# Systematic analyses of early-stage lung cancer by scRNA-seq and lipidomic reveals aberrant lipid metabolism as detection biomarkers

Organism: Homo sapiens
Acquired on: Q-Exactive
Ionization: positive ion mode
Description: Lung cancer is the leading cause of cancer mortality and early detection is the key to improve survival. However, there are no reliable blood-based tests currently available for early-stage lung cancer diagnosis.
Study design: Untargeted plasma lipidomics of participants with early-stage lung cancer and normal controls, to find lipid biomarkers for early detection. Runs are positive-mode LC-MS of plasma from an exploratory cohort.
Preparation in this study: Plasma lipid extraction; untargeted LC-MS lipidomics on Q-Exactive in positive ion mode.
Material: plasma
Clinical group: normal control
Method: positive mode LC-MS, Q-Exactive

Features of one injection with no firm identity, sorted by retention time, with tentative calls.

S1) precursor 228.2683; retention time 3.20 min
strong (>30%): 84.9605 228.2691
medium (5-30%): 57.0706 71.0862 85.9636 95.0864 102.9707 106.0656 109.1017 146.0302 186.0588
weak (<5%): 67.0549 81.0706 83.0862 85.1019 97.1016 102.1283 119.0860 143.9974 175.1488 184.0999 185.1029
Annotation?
The ion is C15H34N+.

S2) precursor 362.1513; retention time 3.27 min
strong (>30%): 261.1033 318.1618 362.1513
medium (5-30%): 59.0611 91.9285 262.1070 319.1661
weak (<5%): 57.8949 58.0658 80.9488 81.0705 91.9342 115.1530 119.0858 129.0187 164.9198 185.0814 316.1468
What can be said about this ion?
Likely Levofloxacin, CC1COc2c(N3CCN(C)CC3)c(F)cc3c(=O)c(C(=O)O)cn1c23 (C18H20FN3O4, [M+H]+).
Ranked candidates for C18H20FN3O4 [M+H]+: Levofloxacin, CC1COc2c(N3CCN(C)CC3)c(F)cc3c(=O)c(C(=O)O)cn1c23 0.75 | CC1C(C(=O)O)Oc2c(N3CCN(C)CC3)c(F)cc3c(=O)ccn1c23 0.05 | CC1COc2c(F)c(N3CCN(C)CC3)cc3c(=O)c(C(=O)O)cn1c23 0.03 | CC1Cc2c(N3CCN(C)CC3)c(F)cc3c(=O)c(OC(=O)O)cn1c23 0.03 | not listed 0.14
Peak formulas, by exact mass: m/z 362.1513 precursor | m/z 318.1618 C17H21FN3O2+ | m/z 316.1468 C17H19FN3O2+ | m/z 81.0705 C6H9+ | m/z 59.0611 C2H7N2+ | m/z 58.0658 C3H8N+

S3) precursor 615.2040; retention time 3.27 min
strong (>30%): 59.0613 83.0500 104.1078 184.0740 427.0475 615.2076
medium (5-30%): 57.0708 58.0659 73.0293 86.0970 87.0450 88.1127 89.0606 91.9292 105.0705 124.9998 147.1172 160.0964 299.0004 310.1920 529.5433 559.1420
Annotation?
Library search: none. No formula scored well. Mass differences fit C4H8 to 559.1420. Small ions: 105.0705 C8H9+, 104.1078 C5H14NO+, 89.0606 C4H9O2+, 88.1127 C5H14N+, 87.0450 C4H7O2+, 86.0970 C5H12N+, 73.0293 C3H5O2+, 59.0613 C2H7N2+, 58.0659 C3H8N+, 57.0708 C4H9+. Often a marker: 104.1078 (choline); isomers are possible.
